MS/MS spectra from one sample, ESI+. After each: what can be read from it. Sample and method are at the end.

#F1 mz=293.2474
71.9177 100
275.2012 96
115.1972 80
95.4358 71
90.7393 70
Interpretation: The ion is C19H33O2+. This scan alone may not settle the call. Some main peaks are unassigned, so the spectrum may be mixed. The spectrum may be mixed. RT 1.5 min. CE 30.

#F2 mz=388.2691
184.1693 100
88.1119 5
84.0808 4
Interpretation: Tentative composition C20H38NO6+. This scan alone may not settle the call. Confidence 0.75. The spectrum may be mixed. RT 1.5 min. CE 30.
Peaks: m/z 88.1119 C5H14N+; m/z 184.1693 C11H22NO+

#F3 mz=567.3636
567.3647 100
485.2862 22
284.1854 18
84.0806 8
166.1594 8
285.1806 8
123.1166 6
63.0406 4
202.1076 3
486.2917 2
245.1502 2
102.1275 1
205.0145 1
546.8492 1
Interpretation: Tentative composition C30H51N2O8+. This scan alone may not settle the call. Confidence 0.73. RT 1.5 min. CE 30.
Peaks: m/z 84.0806 C5H10N+; m/z 102.1275 C6H16N+; m/z 123.1166 C9H15+; m/z 166.1594 C11H20N+; m/z 202.1076 C9H16NO4+; m/z 245.1502 C11H21N2O4+; m/z 284.1854 C15H26NO4+; m/z 285.1806 C14H25N2O4+; m/z 485.2862 C24H41N2O8+ (loss of C6H10); m/z 567.3647 precursor

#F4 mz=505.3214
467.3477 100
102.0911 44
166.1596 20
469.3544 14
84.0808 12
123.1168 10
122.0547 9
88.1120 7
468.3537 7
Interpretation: Low-mass fragments fit 123.1168 C9H15+, 102.0911 C5H12NO+, 88.1120 C5H14N+, 84.0808 C5H10N+. RT 1.5 min. CE 30.

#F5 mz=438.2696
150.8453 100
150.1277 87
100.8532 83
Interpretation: Tentative composition C20H40NO9+. This ion alone may not settle the call. The spectrum may be mixed. RT 1.5 min. CE 30.

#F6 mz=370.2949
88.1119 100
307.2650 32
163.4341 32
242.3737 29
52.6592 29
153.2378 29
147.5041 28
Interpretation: The ion is C21H40NO4+. This scan alone may not settle the call. Some main peaks are unassigned, so the spectrum may be mixed. The spectrum may be mixed. RT 1.5 min. CE 30.

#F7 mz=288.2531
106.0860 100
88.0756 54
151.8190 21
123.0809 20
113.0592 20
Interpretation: Tentatively Lauryl diethanolamide, CCCCCCCCCCCC(=O)N(CCO)CCO or a related isomer (C16H33NO3, [M+H]+). Confidence 0.55. The spectrum may be mixed. RT 1.5 min. CE 30.
Candidates for C16H33NO3 [M+H]+, with the chance of each: Lauryl diethanolamide, CCCCCCCCCCCC(=O)N(CCO)CCO 0.32; other 0.68
Peaks: m/z 88.0756 C4H10NO+; m/z 106.0860 C4H12NO2+ (loss of C12H22O); m/z 113.0592 C6H9O2+ (loss of C10H25NO); m/z 123.0809 C8H11O+ (loss of C8H23NO2)

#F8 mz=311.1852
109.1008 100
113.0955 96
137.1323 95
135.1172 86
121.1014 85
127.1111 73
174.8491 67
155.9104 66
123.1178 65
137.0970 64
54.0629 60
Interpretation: Tentative composition C17H27O5+. This scan alone may not settle the call. Confidence 0.70. The spectrum may be mixed. RT 1.5 min. CE 30.
Peaks: m/z 109.1008 C8H13+; m/z 113.0955 C7H13O+ (loss of C10H14O4); m/z 121.1014 C9H13+ (loss of C8H14O5); m/z 127.1111 C8H15O+ (loss of C9H12O4); m/z 135.1172 C10H15+ (loss of C7H12O5); m/z 137.1323 C10H17+ (loss of C7H10O5)

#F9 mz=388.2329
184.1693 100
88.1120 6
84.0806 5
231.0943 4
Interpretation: Tentative composition C19H34NO7+. This scan alone may not settle the call. Confidence 0.84. The spectrum may be mixed. RT 1.5 min. CE 30.
Peaks: m/z 84.0806 C5H10N+; m/z 88.1120 C5H14N+; m/z 184.1693 C11H22NO+

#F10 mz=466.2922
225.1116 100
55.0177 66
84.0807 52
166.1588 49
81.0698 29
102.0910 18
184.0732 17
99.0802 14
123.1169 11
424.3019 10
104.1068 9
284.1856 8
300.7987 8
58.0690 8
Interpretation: Tentatively the lipid LPC 14:1 (C22H44NO7P, [M+H]+). Confidence 0.60. The spectrum may be mixed. RT 1.5 min. CE 30.
Peaks: m/z 55.0177 C3H3O+; m/z 81.0698 C6H9+; m/z 84.0807 C5H10N+; m/z 99.0802 C6H11O+; m/z 102.0910 C5H12NO+; m/z 104.1068 C5H14NO+; m/z 123.1169 C9H15+; m/z 166.1588 C11H20N+; m/z 184.0732 C5H15NO4P+; m/z 225.1116 C12H17O4+; m/z 284.1856 C15H26NO4+ (loss of C7H19O3P)

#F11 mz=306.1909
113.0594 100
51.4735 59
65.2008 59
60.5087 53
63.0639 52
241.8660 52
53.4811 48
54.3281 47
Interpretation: Tentative composition C14H28NO6+. Some main peaks are unassigned, so the spectrum may be mixed. RT 1.4 min. CE 30.

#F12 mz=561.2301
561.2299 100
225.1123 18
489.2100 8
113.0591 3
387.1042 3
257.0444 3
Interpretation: Ion C27H38NaO11+, likely [M+Na]+ of C27H38O11; structure open. Class: Carboxylic acids and derivatives. This ion alone may not settle the call. Confidence 0.80. RT 1.5 min. CE 30.
Peaks: m/z 113.0591 C6H9O2+; m/z 225.1123 C12H17O4+; m/z 257.0444 C14H9O5+; m/z 387.1042 C18H20NaO8+ (loss of C9H18O3); m/z 561.2299 precursor

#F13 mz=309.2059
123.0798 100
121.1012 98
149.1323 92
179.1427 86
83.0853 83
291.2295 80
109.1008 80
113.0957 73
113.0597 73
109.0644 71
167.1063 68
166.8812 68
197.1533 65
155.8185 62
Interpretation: Tentative composition C18H29O4+. Confidence 0.68. The spectrum may be mixed. RT 1.5 min. CE 30.
Peaks: m/z 83.0853 C6H11+; m/z 109.0644 C7H9O+; m/z 109.1008 C8H13+; m/z 113.0597 C6H9O2+ (loss of C12H20O2); m/z 113.0957 C7H13O+ (loss of C11H16O3); m/z 121.1012 C9H13+ (loss of C9H16O4); m/z 123.0798 C8H11O+ (loss of C10H18O3); m/z 149.1323 C11H17+ (loss of C7H12O4); m/z 167.1063 C10H15O2+ (loss of C8H14O2); m/z 179.1427 C12H19O+ (loss of C6H10O3); m/z 197.1533 C12H21O2+ (loss of C6H8O2)

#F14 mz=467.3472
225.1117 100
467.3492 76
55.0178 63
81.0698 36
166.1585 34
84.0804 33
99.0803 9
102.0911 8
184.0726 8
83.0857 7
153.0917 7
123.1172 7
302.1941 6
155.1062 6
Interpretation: Tentative composition C26H47N2O5+. This ion alone may not settle the call. Confidence 0.66. The spectrum may be mixed. RT 1.5 min. CE 30.
Peaks: m/z 55.0178 C3H3O+; m/z 81.0698 C6H9+; m/z 83.0857 C6H11+; m/z 84.0804 C5H10N+; m/z 99.0803 C6H11O+; m/z 102.0911 C5H12NO+; m/z 123.1172 C9H15+; m/z 153.0917 C9H13O2+; m/z 155.1062 C9H15O2+; m/z 166.1585 C11H20N+; m/z 225.1117 C12H17O4+; m/z 467.3492 precursor

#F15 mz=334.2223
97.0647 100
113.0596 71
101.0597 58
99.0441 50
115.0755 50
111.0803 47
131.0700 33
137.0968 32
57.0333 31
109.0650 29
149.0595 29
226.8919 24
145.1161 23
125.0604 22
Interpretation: The ion is C16H32NO6+. This scan alone may not settle the call. Confidence 0.93. The spectrum may be mixed. RT 1.4 min. CE 30.
Peaks: m/z 57.0333 C3H5O+; m/z 97.0647 C6H9O+; m/z 99.0441 C5H7O2+; m/z 101.0597 C5H9O2+; m/z 109.0650 C7H9O+; m/z 111.0803 C7H11O+; m/z 113.0596 C6H9O2+; m/z 115.0755 C6H11O2+; m/z 125.0604 C7H9O2+; m/z 131.0700 C6H11O3+; m/z 137.0968 C9H13O+ (loss of C7H19NO5); m/z 149.0595 C9H9O2+ (loss of C7H23NO4)

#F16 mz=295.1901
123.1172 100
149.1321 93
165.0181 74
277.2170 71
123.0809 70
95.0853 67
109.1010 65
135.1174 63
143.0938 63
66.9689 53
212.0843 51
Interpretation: Tentative composition C17H27O4+. Confidence 0.65. The spectrum may be mixed. RT 1.5 min. CE 30.
Peaks: m/z 95.0853 C7H11+; m/z 109.1010 C8H13+ (loss of C9H14O4); m/z 123.0809 C8H11O+ (loss of C9H16O3); m/z 123.1172 C9H15+ (loss of C8H12O4); m/z 135.1174 C10H15+ (loss of C7H12O4); m/z 149.1321 C11H17+ (loss of C6H10O4)

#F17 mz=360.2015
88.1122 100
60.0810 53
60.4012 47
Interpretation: Tentative composition C17H30NO7+. This scan alone may not settle the call. Confidence 0.88. The spectrum may be mixed. RT 1.5 min. CE 30.
Peaks: m/z 60.0810 C3H10N+; m/z 88.1122 C5H14N+

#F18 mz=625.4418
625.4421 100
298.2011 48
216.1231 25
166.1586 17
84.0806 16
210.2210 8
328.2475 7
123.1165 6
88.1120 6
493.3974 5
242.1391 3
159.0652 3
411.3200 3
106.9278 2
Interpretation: Tentative formulas, best first: C34H61N2O8+, score 0.85. Assuming C34H61N2O8+: fragment formulas: 411.3200 C23H43N2O4+, 328.2475 C18H34NO4+, 298.2011 C16H28NO4+, 242.1391 C12H20NO4+, 216.1231 C10H18NO4+, 210.2210 C14H28N+, 166.1586 C11H20N+, 159.0652 C7H11O4+, 123.1165 C9H15+, 88.1120 C5H14N+, 84.0806 C5H10N+. RT 1.5 min. CE 30.

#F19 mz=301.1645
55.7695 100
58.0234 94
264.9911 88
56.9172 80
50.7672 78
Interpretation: Tentative composition C15H25O6+. This scan alone may not settle the call. Some main peaks are unassigned, so the spectrum may be mixed. RT 1.5 min. CE 30.

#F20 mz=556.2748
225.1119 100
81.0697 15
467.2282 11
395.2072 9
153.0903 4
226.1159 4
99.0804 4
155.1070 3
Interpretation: Ion C27H42NO11+, likely [M+NH4]+ of C27H38O11; structure open. Class: Carboxylic acids and derivatives. Confidence 0.86. RT 1.5 min. CE 30.
Candidates for C27H38O11 [M+NH4]+, with the chance of each: C=CC(=O)OCC(CC)(COCCC(=O)OCC(CC)(COC(=O)C=C)COC(=O)C=C)COC(=O)C=C 0.46; C=CC(=O)OCCC(=O)OCC(CC)(COCC(CC)(COC(=O)C=C)COC(=O)C=C)COC(=O)C=C (in silico) 0.04; other 0.50
Peaks: m/z 81.0697 C6H9+; m/z 153.0903 C9H13O2+; m/z 225.1119 C12H17O4+; m/z 467.2282 C27H33NO6+•

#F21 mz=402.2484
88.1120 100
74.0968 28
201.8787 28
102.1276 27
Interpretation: Tentative composition C20H36NO7+. This ion alone may not settle the call. Confidence 0.71. The spectrum may be mixed. RT 1.5 min. CE 30.
Peaks: m/z 74.0968 C4H12N+; m/z 88.1120 C5H14N+; m/z 102.1276 C6H16N+

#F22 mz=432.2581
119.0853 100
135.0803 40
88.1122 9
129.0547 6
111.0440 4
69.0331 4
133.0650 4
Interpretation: Low-mass fragments fit 135.0803 C9H11O+, 129.0547 C6H9O3+, 119.0853 C9H11+, 88.1122 C5H14N+. The spectrum may be mixed. RT 1.5 min. CE 30.

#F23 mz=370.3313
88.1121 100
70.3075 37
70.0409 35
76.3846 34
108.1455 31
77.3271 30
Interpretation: Tentative composition C22H44NO3+. Confidence 0.76. The spectrum may be mixed. RT 1.5 min. CE 30.
Peaks: m/z 88.1121 C5H14N+

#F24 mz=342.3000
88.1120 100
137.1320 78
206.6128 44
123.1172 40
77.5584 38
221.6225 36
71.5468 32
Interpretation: The ion is C20H40NO3+. Confidence 0.95. The spectrum may be mixed. RT 1.5 min. CE 30.
Candidates for C20H36O3 [M+NH4]+, with the chance of each: CC1(C)CCCC2(C)C1CCC(C)(O)C2CCC(C)(O)C1CO1 0.26; CC(=CCO)C(O)CC1C(C)(O)CCC2C(C)(C)CCCC21C 0.04; other 0.70
Peaks: m/z 88.1120 C5H14N+; m/z 123.1172 C9H15+; m/z 137.1320 C10H17+

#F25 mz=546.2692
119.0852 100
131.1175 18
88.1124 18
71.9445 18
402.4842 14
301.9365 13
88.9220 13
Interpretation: Low-mass fragments fit 131.1175 C6H15N2O+, 119.0852 C9H11+. The spectrum may be mixed. RT 1.5 min. CE 30.

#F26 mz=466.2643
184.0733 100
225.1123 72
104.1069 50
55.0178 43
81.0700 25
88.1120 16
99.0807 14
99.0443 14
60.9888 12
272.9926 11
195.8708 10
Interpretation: Low-mass fragments fit 104.1069 C5H14NO+, 99.0807 C6H11O+, 99.0443 C5H7O2+, 88.1120 C5H14N+, 81.0700 C6H9+, 55.0178 C3H3O+. The spectrum may be mixed. RT 1.5 min. CE 30.

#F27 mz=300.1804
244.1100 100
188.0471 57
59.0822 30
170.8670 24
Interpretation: Tentative composition C15H26NO5+. This scan alone may not settle the call. Some main peaks are unassigned, so the spectrum may be mixed. The spectrum may be mixed. RT 1.5 min. CE 30.

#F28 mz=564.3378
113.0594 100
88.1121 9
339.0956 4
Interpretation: Tentative composition C27H50NO11+. This scan alone may not settle the call. Confidence 0.88. RT 1.5 min. CE 30.
Peaks: m/z 88.1121 C5H14N+; m/z 113.0594 C6H9O2+

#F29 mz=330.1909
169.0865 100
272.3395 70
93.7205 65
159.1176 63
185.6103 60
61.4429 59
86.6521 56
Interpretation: Tentative composition C16H28NO6+. Some main peaks are unassigned, so the spectrum may be mixed. The spectrum may be mixed. RT 1.5 min. CE 30.

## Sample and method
Species: Caenorhabditis elegans
MS platform: Thermo Orbitrap ID-X Tribrid
Sample metadata: medium: NGM plates with OP50, 51 mM NaCl; genotype: osm-8(dr170) mutant; time: day 1 adult; material: whole worms (day 1 adults); method: positive mode lipidomics, C18; chromatography: Reversed phase; Thermo Accucore Vanquish C18+ UHPLC (100 x 2.1mm, 1.5um)
Data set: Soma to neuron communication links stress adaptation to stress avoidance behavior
